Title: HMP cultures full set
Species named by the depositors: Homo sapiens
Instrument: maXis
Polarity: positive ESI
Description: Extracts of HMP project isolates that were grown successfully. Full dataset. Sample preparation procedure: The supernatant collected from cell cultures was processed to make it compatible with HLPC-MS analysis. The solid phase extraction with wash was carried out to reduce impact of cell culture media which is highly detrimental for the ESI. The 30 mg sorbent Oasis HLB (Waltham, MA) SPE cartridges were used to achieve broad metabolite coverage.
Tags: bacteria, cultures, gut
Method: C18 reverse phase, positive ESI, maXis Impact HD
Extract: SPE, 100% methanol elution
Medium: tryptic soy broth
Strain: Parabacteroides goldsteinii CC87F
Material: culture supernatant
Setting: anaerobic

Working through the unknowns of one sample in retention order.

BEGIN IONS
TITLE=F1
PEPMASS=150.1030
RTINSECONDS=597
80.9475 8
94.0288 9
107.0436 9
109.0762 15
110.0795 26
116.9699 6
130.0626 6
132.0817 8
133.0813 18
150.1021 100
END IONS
Ion formula C8H12N3+; adduct and structure open. This scan alone may not settle the call.

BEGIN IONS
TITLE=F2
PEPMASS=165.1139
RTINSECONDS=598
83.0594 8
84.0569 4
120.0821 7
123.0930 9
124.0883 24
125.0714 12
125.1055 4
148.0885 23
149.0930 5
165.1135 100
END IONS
Ion formula C8H13N4+; adduct and structure open. This scan alone may not settle the call.

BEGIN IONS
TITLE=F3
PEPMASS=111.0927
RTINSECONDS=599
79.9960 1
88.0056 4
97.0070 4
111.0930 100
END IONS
Ion formula probably C6H11N2+. This scan alone may not settle the call.

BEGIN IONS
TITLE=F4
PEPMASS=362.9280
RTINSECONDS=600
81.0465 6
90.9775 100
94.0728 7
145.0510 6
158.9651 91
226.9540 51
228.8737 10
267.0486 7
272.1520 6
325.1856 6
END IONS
Likely inorganic or metal-containing ion. Confidence 0.80.

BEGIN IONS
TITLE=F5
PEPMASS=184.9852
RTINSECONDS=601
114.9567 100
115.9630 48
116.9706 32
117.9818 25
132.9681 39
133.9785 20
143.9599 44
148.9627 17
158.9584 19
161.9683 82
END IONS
Likely inorganic or metal-containing ion. Confidence 0.80.

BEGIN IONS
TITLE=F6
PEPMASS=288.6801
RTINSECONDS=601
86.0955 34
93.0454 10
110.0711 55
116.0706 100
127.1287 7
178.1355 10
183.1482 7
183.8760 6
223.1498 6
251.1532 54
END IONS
Unassigned.

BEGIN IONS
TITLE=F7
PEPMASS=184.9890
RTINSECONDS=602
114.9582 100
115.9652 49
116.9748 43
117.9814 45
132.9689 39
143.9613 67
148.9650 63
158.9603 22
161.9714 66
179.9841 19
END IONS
Likely inorganic or metal-containing ion. Confidence 0.80.
